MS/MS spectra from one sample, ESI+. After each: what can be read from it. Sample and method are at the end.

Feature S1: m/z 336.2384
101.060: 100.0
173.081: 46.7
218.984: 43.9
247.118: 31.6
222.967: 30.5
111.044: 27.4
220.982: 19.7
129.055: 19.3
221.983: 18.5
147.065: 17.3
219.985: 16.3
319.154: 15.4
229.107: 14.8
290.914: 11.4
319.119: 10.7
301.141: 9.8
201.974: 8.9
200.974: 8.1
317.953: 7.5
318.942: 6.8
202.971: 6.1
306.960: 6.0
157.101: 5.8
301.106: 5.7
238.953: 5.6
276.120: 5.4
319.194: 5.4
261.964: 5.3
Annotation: Ion formula probably C16H34NO6+. The call may need more than this one scan. Retention 33 s.

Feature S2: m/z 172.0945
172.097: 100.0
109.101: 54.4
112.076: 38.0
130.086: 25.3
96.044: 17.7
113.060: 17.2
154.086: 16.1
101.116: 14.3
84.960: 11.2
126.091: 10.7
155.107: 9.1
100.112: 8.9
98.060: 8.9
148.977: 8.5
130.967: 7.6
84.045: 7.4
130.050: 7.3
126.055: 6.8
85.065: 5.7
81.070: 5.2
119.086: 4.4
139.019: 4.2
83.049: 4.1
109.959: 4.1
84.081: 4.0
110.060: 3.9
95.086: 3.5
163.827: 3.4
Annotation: Likely formula C8H13NO3 ([M+H]+, ion C8H14NO3+). Retention 38 s.
Assigned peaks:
  172.097 C8H14NO3+ precursor
  154.086 C8H12NO2+ (loss of H2O)
  130.086 C6H12NO2+ (loss of C2H2O)
  130.050 C5H8NO3+ (loss of C3H6)
  126.091 C7H12NO+ (loss of CH2O2)
  126.055 C6H8NO2+ (loss of C2H6O)
  113.060 C6H9O2+ (loss of C2H5NO)
  112.076 C6H10NO+ (loss of C2H4O2)
  110.060 C6H8NO+ (loss of C2H6O2)
  100.112 C6H14N+ (loss of C2O3)
  98.060 C5H8NO+ (loss of C3H6O2)
  96.044 C5H6NO+ (loss of C3H8O2)
  95.086 C7H11+ (loss of CH3NO3)
  85.065 C5H9O+ (loss of C3H5NO2)
  84.081 C5H10N+ (loss of C3H4O3)
  84.045 C4H6NO+ (loss of C4H8O2)
  83.049 C5H7O+ (loss of C3H7NO2)
  81.070 C6H9+ (loss of C2H5NO3)

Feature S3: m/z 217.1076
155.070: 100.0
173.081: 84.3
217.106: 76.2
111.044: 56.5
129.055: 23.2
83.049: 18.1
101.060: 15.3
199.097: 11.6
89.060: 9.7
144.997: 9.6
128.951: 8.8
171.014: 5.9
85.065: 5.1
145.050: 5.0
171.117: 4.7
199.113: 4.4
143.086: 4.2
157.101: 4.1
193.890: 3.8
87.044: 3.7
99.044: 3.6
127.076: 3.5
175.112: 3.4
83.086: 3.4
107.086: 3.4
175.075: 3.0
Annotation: [M+H]+ of C10H16O5; a weak lead is Lactone G (AA-DEG), O=C1CCCCC(=O)OCCOCCO1 or something close to it. Retention 53 s.
Assigned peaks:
  217.106 C10H17O5+ precursor
  199.097 C10H15O4+ (loss of H2O)
  173.081 C8H13O4+ (loss of C2H4O)
  155.070 C8H11O3+ (loss of C2H6O2)
  145.050 C6H9O4+ (loss of C4H8O)
  111.044 C6H7O2+ (loss of C4H10O3)
  101.060 C5H9O2+ (loss of C5H8O3)
  89.060 C4H9O2+ (loss of C6H8O3)
  85.065 C5H9O+ (loss of C5H8O4)
  83.049 C5H7O+ (loss of C5H10O4)
Chance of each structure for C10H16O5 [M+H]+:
  Lactone G (AA-DEG), O=C1CCCCC(=O)OCCOCCO1, p=43%
  not listed, p=57%

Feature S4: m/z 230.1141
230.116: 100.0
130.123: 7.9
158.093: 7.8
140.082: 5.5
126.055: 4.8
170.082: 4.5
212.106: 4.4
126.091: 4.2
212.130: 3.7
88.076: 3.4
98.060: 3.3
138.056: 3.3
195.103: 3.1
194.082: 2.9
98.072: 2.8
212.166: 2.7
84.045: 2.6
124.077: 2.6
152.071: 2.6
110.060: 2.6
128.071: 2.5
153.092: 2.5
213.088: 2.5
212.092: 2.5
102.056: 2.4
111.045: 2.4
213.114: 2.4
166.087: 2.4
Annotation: Neutral losses: NH3 to 213.088, C5H8O4 to 98.072. Candidate ion formulas, none certain: C9H16N3O4+ 0.79. If right, neutral C9H15N3O4, [M+H]+. Under C9H16N3O4+: main product ions: 213.088 C9H13N2O4+, 170.082 C8H12NO3+, 158.093 C6H12N3O2+, 152.071 C8H10NO2+, 140.082 C6H10N3O+, 138.056 C7H8NO2+, 130.123 C7H16NO+, 128.071 C6H10NO2+, 126.091 C7H12NO+, 126.055 C6H8NO2+, 124.077 C7H10NO+, 111.045 C6H7O2+, 110.060 C6H8NO+, 102.056 C4H8NO2+, 98.072 C4H8N3+, 98.060 C5H8NO+, 88.076 C4H10NO+, 84.045 C4H6NO+. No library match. Retention 56 s.

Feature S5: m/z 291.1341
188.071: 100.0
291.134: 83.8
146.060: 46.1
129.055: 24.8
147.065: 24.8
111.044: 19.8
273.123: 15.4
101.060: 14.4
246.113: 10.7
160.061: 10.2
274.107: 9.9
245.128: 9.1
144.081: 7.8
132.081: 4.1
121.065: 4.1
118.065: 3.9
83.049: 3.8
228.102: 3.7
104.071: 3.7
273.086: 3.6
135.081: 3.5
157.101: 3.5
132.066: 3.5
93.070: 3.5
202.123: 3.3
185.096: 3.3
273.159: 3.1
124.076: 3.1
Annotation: [M+H]+ of C15H18N2O4; probably 2-[[1-carboxy-2-(1H-indol-3-yl)ethyl]amino]butanoic acid, CCC(NC(Cc1c[nH]c2ccccc12)C(=O)O)C(=O)O or a near isomer. Retention 204 s.
Assigned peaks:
  291.134 C15H19N2O4+ precursor
  274.107 C15H16NO4+ (loss of NH3)
  273.123 C15H17N2O3+ (loss of H2O)
  246.113 C14H16NO3+ (loss of CH3NO)
  245.128 C14H17N2O2+ (loss of CH2O2)
  188.071 C11H10NO2+ (loss of C4H9NO2)
  160.061 C6H10NO4+ (loss of C9H9N)
  146.060 C9H8NO+ (loss of C6H11NO3)
  144.081 C10H10N+ (loss of C5H9NO4)
  132.081 C9H10N+ (loss of C6H9NO4)
  121.065 C8H9O+ (loss of C7H10N2O3)
  111.044 C6H7O2+ (loss of C9H12N2O2)
  101.060 C5H9O2+ (loss of C10H10N2O2)

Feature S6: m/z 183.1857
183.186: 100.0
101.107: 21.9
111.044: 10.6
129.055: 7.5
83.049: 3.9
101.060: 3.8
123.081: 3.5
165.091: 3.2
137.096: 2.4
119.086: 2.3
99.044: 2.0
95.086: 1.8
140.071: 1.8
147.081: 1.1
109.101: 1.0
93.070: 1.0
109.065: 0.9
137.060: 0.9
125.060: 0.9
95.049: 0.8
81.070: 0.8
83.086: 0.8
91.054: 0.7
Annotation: Likely formula C11H22N2 ([M+H]+, ion C11H23N2+). Retention 252 s.

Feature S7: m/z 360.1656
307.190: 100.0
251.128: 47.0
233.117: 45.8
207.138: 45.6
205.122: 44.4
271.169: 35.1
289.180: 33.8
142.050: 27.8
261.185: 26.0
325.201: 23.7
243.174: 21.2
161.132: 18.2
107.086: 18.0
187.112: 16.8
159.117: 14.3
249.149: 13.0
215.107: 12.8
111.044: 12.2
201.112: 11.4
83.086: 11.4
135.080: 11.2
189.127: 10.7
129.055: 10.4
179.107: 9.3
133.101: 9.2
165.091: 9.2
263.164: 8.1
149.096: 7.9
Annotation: The ion is C16H26NO8+. Likely class: Benzene and substituted derivatives. This scan alone may not settle the call. Retention 323 s.
Assigned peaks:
  251.128 C14H19O4+ (loss of C2H7NO4)
  249.149 C15H21O3+ (loss of CH5NO5)
  233.117 C14H17O3+ (loss of C2H9NO5)
  215.107 C14H15O2+ (loss of C2H11NO6)
  207.138 C13H19O2+ (loss of C3H7NO6)
  205.122 C13H17O2+ (loss of C3H9NO6)
  201.112 C10H17O4+ (loss of C6H9NO4)
  189.127 C13H17O+ (loss of C3H9NO7)
  187.112 C13H15O+ (loss of C3H11NO7)
  179.107 C11H15O2+ (loss of C5H11NO6)
  165.091 C10H13O2+ (loss of C6H13NO6)
  161.132 C12H17+ (loss of C4H9NO8)
  159.117 C12H15+
  149.096 C10H13O+
  135.080 C9H11O+
  133.101 C10H13+
  111.044 C6H7O2+
  107.086 C8H11+
  83.086 C6H11+

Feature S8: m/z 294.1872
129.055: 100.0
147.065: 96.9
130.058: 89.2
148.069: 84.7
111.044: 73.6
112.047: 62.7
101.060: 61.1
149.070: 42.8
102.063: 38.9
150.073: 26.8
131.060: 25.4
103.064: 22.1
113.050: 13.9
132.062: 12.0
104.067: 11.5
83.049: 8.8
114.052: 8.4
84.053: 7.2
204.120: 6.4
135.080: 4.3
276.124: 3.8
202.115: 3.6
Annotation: Low-mass fragments fit 83.049 C5H7O+. Formula: undetermined. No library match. Retention 331 s.

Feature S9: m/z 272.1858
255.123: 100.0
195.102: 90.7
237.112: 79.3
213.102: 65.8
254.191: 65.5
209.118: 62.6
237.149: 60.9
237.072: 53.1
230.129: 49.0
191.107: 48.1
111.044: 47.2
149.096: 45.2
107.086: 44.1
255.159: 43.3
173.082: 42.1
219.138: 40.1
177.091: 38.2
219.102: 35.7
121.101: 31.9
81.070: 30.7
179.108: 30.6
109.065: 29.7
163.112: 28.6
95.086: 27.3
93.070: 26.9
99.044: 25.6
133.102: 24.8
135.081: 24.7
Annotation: Likely formula C14H22O4 ([M+NH4]+, ion C14H26NO4+). Retention 360 s.
Assigned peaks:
  255.159 C14H23O4+ (loss of NH3)
  237.149 C14H21O3+ (loss of H2O + NH3)
  219.138 C14H19O2+ (loss of 2 H2O + NH3)
  209.118 C12H17O3+ (loss of C2H9NO)
  195.102 C11H15O3+ (loss of C3H11NO)
  191.107 C12H15O2+ (loss of C2H11NO2)
  179.108 C11H15O2+ (loss of C3H11NO2)
  177.091 C11H13O2+ (loss of C3H13NO2)
  173.082 C8H13O4+ (loss of C6H13N)
  163.112 C11H15O+ (loss of C3H11NO3)
  149.096 C10H13O+ (loss of C4H13NO3)
  135.081 C9H11O+ (loss of C5H15NO3)
  133.102 C10H13+ (loss of C4H13NO4)
  121.101 C9H13+ (loss of C5H13NO4)
  111.044 C6H7O2+ (loss of C8H19NO2)
  109.065 C7H9O+ (loss of C7H17NO3)
  107.086 C8H11+ (loss of C6H15NO4)
  99.044 C5H7O2+ (loss of C9H19NO2)
  95.086 C7H11+ (loss of C7H15NO4)
  93.070 C7H9+ (loss of C7H17NO4)
  81.070 C6H9+ (loss of C8H17NO4)

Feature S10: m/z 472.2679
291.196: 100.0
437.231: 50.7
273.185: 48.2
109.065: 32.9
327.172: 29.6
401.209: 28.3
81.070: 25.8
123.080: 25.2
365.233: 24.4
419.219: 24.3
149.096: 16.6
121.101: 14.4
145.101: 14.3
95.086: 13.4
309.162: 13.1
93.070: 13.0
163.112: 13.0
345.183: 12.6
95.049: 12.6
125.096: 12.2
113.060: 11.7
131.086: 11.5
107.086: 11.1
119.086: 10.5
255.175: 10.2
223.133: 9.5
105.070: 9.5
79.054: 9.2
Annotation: Neutral losses: H2O + NH3 to 437.231. Low-mass fragments fit 163.112 C11H15O+, 149.096 C10H13O+, 145.101 C11H13+, 131.086 C10H11+, 125.096 C8H13O+, 123.080 C8H11O+, 121.101 C9H13+, 119.086 C9H11+, 113.060 C6H9O2+, 109.065 C7H9O+, 107.086 C8H11+, 105.070 C8H9+, 95.086 C7H11+, 95.049 C6H7O+, 93.070 C7H9+, 81.070 C6H9+, 79.054 C6H7+. Formula: undetermined. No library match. Retention 361 s.

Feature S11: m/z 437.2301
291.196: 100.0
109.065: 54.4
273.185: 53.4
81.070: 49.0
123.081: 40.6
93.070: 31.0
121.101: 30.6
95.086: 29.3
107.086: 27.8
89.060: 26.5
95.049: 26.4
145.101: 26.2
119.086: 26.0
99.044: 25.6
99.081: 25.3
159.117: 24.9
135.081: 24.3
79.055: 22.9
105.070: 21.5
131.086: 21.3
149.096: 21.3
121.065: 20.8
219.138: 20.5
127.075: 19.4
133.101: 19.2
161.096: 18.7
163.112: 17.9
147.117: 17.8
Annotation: Ion formula probably C22H33N2O7+. This ion alone may not settle the call. Retention 378 s.
Assigned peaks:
  291.196 C18H27O3+ (loss of C4H6N2O4)
  273.185 C18H25O2+ (loss of C4H8N2O5)
  219.138 C14H19O2+
  163.112 C11H15O+
  161.096 C11H13O+
  159.117 C12H15+
  149.096 C10H13O+
  147.117 C11H15+
  145.101 C11H13+
  135.081 C9H11O+
  133.101 C10H13+
  131.086 C10H11+
  127.075 C7H11O2+
  123.081 C8H11O+
  121.101 C9H13+
  121.065 C8H9O+
  119.086 C9H11+
  109.065 C7H9O+
  107.086 C8H11+
  105.070 C8H9+
  99.081 C6H11O+
  99.044 C5H7O2+
  95.086 C7H11+
  95.049 C6H7O+
  93.070 C7H9+
  89.060 C4H9O2+
  81.070 C6H9+
  79.055 C6H7+

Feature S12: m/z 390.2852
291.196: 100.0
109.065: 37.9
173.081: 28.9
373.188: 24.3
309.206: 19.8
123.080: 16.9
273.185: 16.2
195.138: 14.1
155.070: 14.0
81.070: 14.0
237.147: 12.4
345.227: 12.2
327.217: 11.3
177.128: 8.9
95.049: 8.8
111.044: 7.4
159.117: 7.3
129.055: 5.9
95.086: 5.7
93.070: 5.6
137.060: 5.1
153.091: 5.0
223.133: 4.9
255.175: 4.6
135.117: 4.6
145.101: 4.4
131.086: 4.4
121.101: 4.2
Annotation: Likely formula C20H36O6 ([M+NH4]+, ion C20H40NO6+). Retention 385 s.
Assigned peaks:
  345.227 C18H33O6+ (loss of C2H7N)
  327.217 C18H31O5+ (loss of C2H9NO)
  309.206 C18H29O4+ (loss of C2H11NO2)
  291.196 C18H27O3+ (loss of C2H13NO3)
  273.185 C18H25O2+ (loss of C2H15NO4)
  195.138 C12H19O2+ (loss of C8H21NO4)
  177.128 C12H17O+
  173.081 C8H13O4+
  159.117 C12H15+
  155.070 C8H11O3+
  153.091 C9H13O2+
  145.101 C11H13+
  137.060 C8H9O2+
  135.117 C10H15+
  131.086 C10H11+
  123.080 C8H11O+
  121.101 C9H13+
  111.044 C6H7O2+
  109.065 C7H9O+
  95.086 C7H11+
  95.049 C6H7O+
  93.070 C7H9+
  81.070 C6H9+

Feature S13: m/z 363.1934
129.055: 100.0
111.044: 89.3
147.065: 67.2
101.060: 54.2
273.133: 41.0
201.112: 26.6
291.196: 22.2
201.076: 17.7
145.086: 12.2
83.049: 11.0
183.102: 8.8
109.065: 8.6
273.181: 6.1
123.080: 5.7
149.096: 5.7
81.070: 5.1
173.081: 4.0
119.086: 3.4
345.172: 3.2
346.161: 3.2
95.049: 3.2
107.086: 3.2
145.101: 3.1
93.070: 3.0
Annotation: Ion formula probably C22H28NaO3+. This ion alone may not settle the call. Retention 388 s.
Assigned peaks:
  291.196 C18H27O3+ (loss of C4HNa)
  183.102 C10H15O3+ (loss of C12H13Na)
  149.096 C10H13O+
  145.086 C7H13O3+
  123.080 C8H11O+
  111.044 C6H7O2+
  109.065 C7H9O+
  101.060 C5H9O2+
  83.049 C5H7O+
  81.070 C6H9+

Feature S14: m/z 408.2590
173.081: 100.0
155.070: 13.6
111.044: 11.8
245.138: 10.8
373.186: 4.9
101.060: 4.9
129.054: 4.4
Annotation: Ion formula probably C19H38NO8+. Retention 391 s.
Assigned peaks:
  245.138 C12H21O5+ (loss of C7H17NO3)
  173.081 C8H13O4+
  155.070 C8H11O3+
  111.044 C6H7O2+
  101.060 C5H9O2+

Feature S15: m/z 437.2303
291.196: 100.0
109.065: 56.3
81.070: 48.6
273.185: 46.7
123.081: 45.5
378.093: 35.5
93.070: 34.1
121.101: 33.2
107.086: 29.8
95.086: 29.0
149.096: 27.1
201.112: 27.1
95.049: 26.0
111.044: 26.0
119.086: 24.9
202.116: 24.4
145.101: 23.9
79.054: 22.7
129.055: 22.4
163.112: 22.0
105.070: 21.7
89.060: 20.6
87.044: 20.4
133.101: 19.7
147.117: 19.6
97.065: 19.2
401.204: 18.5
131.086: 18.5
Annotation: Candidate ion formulas, none certain: C20H38O8P+ 0.77; C25H34NaO5+ 0.15. If right, neutral C20H37O8P, [M+H]+. Under C20H38O8P+: assigned ions: 291.196 C18H27O3+, 273.185 C18H25O2+, 201.112 C10H17O4+, 163.112 C11H15O+, 149.096 C10H13O+, 147.117 C11H15+, 145.101 C11H13+, 133.101 C10H13+, 131.086 C10H11+, 123.081 C8H11O+, 121.101 C9H13+, 119.086 C9H11+, 111.044 C6H7O2+, 109.065 C7H9O+, 107.086 C8H11+, 105.070 C8H9+, 97.065 C6H9O+, 95.086 C7H11+, 95.049 C6H7O+, 93.070 C7H9+, 89.060 C4H9O2+, 87.044 C4H7O2+, 81.070 C6H9+, 79.054 C6H7+. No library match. Retention 408 s.

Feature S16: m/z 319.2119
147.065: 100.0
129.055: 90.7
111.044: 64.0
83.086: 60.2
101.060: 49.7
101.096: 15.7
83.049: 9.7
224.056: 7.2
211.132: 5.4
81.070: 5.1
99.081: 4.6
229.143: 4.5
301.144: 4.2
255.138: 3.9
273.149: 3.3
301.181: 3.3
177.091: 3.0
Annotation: [M+H]+ of C16H30O6; a weak lead is 6-O-(4-hydroxybutyl) 1-O-(6-hydroxyhexyl) hexanedioate, O=C(CCCCC(=O)OCCCCCCO)OCCCCO or something close to it. Likely class: Fatty Acyls. Retention 410 s.
Assigned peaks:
  229.143 C12H21O4+ (loss of C4H10O2)
  111.044 C6H7O2+
  101.096 C6H13O+
  101.060 C5H9O2+
  99.081 C6H11O+
  83.086 C6H11+
  83.049 C5H7O+
  81.070 C6H9+
Chance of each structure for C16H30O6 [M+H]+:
  6-O-(4-hydroxybutyl) 1-O-(6-hydroxyhexyl) hexanedioate, O=C(CCCCC(=O)OCCCCCCO)OCCCCO, p=11%
  not listed, p=89%

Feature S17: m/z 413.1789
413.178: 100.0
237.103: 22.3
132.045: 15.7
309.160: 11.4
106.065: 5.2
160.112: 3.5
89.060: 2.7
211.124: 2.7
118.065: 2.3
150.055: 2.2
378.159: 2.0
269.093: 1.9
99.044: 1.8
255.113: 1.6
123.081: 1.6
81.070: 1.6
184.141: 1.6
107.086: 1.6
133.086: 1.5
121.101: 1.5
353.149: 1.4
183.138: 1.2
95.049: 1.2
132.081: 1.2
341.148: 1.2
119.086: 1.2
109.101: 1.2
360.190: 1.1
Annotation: Ion formula probably C18H30NaO9+. This ion alone may not settle the call. Retention 410 s.

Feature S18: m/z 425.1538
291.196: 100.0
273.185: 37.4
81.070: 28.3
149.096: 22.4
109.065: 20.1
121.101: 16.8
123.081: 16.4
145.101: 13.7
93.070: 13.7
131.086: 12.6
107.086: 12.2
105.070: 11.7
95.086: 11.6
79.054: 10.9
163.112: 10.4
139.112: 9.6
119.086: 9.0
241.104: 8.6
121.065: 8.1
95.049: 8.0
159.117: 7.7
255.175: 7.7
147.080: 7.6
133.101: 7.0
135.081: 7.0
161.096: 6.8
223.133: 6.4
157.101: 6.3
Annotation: Low-mass fragments fit 163.112 C11H15O+, 159.117 C12H15+, 157.101 C12H13+, 149.096 C10H13O+, 145.101 C11H13+, 139.112 C9H15O+, 135.081 C9H11O+, 133.101 C10H13+, 131.086 C10H11+, 123.081 C8H11O+, 121.101 C9H13+, 121.065 C8H9O+, 119.086 C9H11+, 109.065 C7H9O+, 107.086 C8H11+, 105.070 C8H9+, 95.086 C7H11+, 95.049 C6H7O+, 93.070 C7H9+, 81.070 C6H9+, 79.054 C6H7+. Formula: undetermined. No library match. Retention 415 s.

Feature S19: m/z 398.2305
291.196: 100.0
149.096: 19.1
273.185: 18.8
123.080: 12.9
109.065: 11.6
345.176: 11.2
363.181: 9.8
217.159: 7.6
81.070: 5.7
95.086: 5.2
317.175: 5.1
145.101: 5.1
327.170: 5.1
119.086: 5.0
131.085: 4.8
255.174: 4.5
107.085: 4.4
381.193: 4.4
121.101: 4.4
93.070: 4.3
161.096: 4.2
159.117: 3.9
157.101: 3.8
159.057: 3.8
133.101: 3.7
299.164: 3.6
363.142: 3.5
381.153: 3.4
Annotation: Ion formula probably C18H37ClNO6+. Retention 416 s.
Assigned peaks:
  217.159 C15H21O+ (loss of C3H16ClNO5)
  161.096 C11H13O+
  149.096 C10H13O+
  145.101 C11H13+
  131.085 C10H11+
  123.080 C8H11O+
  121.101 C9H13+
  119.086 C9H11+
  109.065 C7H9O+
  107.085 C8H11+
  95.086 C7H11+
  93.070 C7H9+
  81.070 C6H9+

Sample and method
Source given for the study: environmental samples
MS platform: Q Exactive
Preparation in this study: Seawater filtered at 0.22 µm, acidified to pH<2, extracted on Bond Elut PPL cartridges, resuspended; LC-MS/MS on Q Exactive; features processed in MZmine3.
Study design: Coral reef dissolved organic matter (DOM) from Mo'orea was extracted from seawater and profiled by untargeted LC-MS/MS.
Setting: coral reef, Mo'orea
Method: Q Exactive LC-MS/MS, PPL extract
Material: seawater DOM (PPL extract)
Data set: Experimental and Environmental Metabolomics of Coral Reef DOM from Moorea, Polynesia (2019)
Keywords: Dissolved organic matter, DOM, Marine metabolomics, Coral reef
